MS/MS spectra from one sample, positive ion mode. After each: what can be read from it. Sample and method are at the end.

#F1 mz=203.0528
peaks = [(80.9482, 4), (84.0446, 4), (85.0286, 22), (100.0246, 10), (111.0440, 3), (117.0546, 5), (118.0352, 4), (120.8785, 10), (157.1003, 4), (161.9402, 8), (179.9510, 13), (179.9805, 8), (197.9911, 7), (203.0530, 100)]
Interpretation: Ion formula probably C6H12NaO6+. Eluted at 0.6 min.

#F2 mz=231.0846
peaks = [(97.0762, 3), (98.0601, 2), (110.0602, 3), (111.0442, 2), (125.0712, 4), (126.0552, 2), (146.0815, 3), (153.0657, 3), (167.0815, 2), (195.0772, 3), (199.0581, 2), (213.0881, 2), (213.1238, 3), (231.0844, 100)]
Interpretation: Ion formula probably C8H16NaO6+. Eluted at 0.7 min.

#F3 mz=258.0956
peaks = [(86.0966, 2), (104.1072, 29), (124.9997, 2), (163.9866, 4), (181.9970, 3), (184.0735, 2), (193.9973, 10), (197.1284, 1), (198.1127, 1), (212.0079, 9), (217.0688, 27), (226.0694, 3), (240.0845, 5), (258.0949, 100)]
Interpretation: Ion formula probably C9H17NNaO6+. Another ion of the same compound would help confirm this. Eluted at 0.7 min.
Peak formulas, by exact mass: 86.0966: C5H12N+; 104.1072: C5H14NO+; 217.0688: C7H14NaO6+; 226.0694: C8H13NNaO5+; 240.0845: C9H15NNaO5+; 258.0949: C9H17NNaO6+ precursor

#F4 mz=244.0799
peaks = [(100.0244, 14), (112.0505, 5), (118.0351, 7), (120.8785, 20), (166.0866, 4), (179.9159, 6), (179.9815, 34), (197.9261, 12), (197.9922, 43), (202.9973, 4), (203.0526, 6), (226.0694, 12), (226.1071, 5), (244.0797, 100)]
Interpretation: Precursor loses H2O to 226.0694. Low-mass fragments fit 166.0866 C9H12NO2+, 112.0505 C4H6N3O+. Formula: undetermined. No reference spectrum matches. Eluted at 0.7 min.

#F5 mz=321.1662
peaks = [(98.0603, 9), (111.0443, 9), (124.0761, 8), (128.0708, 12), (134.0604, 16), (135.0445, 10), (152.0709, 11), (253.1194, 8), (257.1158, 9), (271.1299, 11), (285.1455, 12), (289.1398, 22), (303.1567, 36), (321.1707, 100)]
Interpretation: Precursor loses H2O to 303.1567, CH4O to 289.1398, 2 H2O to 285.1455. Low-mass fragments fit 128.0708 C6H10NO2+, 124.0761 C7H10NO+, 111.0443 C6H7O2+, 98.0603 C5H8NO+. Formula: undetermined. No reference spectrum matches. Eluted at 0.7 min.

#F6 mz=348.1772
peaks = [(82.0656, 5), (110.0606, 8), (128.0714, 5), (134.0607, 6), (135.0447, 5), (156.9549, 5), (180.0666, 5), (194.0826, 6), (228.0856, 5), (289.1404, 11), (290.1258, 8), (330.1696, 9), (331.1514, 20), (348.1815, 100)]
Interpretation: Precursor loses NH3 to 331.1514. Low-mass fragments fit 110.0606 C6H8NO+, 82.0656 C5H8N+. Formula: undetermined. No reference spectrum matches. Eluted at 0.7 min.

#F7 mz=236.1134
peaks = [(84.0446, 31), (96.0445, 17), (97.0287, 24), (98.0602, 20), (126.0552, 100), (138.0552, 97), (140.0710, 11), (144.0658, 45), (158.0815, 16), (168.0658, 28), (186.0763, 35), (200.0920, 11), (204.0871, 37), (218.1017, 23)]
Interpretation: [M+H]+ of C9H17NO6; probably Methyl 2-acetamido-2-deoxy-glucopyranoside, COC1OC(CO)C(O)C(O)C1NC(C)=O or a near isomer. Class: Organooxygen compounds. Eluted at 0.7 min.
Peak formulas, by exact mass: 84.0446: C4H6NO+; 96.0445: C5H6NO+; 97.0287: C5H5O2+; 98.0602: C5H8NO+; 126.0552: C6H8NO2+; 138.0552: C7H8NO2+; 140.0710: C7H10NO2+; 144.0658: C6H10NO3+; 158.0815: C7H12NO3+; 168.0658: C8H10NO3+; 186.0763: C8H12NO4+; 200.0920: C9H14NO4+; 204.0871: C8H14NO5+; 218.1017: C9H16NO5+

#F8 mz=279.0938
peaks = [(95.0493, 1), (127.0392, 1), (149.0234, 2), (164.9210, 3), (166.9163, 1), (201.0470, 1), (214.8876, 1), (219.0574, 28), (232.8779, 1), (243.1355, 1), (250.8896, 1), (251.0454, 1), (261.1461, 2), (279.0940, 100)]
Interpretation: Ion formula probably C18H16OP+. A better scan would help confirm this. Eluted at 0.7 min.

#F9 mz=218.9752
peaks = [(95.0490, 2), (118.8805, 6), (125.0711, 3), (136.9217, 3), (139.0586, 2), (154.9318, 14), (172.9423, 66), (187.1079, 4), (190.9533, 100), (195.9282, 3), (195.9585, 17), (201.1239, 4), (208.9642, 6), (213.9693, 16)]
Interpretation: Reads as inorganic or metal-containing ion. Eluted at 0.8 min.

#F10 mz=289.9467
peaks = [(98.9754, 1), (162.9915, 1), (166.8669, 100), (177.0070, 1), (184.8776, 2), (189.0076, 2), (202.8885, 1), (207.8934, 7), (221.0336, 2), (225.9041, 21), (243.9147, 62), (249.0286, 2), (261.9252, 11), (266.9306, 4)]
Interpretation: Reads as inorganic or metal-containing ion. Eluted at 0.8 min.

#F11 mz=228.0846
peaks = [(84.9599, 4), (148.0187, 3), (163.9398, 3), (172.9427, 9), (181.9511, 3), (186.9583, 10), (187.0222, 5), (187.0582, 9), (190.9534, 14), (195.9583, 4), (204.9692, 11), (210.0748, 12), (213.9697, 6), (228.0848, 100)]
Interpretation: Ion C8H15NNaO5+, likely [M+Na]+ of C8H15NO5; structure open. Eluted at 0.8 min.

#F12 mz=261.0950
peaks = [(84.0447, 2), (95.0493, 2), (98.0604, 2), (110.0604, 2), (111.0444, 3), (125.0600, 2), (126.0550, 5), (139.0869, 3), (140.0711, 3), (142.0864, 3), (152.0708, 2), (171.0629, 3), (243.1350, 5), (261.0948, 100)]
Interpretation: Ion formula probably C9H18NaO7+. A better scan would help confirm this. Eluted at 0.9 min.

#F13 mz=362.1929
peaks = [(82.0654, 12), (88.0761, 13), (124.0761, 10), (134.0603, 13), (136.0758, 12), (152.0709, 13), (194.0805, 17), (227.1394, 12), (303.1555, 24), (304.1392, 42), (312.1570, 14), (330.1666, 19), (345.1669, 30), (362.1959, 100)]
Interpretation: Precursor loses NH3 to 345.1669, CH4O to 330.1666. Tentative formulas, best first: C15H28N3O7+, score 0.70. Top candidate: [M+H]+ of C15H27N3O7. Under C15H28N3O7+: main product ions: 345.1669 C15H25N2O7+, 330.1666 C14H24N3O6+, 304.1392 C13H22NO7+, 303.1555 C13H23N2O6+, 227.1394 C11H19N2O3+, 152.0709 C8H10NO2+, 136.0758 C8H10NO+, 134.0603 C8H8NO+, 124.0761 C7H10NO+, 88.0761 C4H10NO+, 82.0654 C5H8N+. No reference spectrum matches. Eluted at 0.9 min.

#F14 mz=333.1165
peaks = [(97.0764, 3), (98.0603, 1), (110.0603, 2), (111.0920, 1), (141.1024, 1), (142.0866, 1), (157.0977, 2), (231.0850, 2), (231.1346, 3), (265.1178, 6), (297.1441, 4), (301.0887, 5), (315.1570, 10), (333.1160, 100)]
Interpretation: Ion formula probably C12H22NaO9+. Eluted at 0.9 min.

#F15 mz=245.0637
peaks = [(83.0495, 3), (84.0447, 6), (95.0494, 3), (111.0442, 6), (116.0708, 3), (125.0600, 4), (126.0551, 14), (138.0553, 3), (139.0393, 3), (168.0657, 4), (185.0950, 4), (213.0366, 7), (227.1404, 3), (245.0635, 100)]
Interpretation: Precursor loses CH4O to 213.0366. Low-mass fragments fit 168.0657 C8H10NO3+, 138.0553 C7H8NO2+, 126.0551 C6H8NO2+, 111.0442 C6H7O2+, 95.0494 C6H7O+, 84.0447 C4H6NO+, 83.0495 C5H7O+. Commonly read as 84.0447 (glutamate or glutamine fragment), though other structures fit. Formula: undetermined. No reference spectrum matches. Eluted at 1.0 min.

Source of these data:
Source given for the study: environmental samples
Mass spectrometer: Q Exactive
Study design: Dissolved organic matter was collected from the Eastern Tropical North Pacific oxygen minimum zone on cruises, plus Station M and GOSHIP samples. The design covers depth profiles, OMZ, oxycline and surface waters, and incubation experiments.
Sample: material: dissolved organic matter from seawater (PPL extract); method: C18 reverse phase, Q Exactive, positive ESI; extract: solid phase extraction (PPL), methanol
Data set: Lab ETNP 2017 and 2018
Keywords: DOM, marine metabolomes
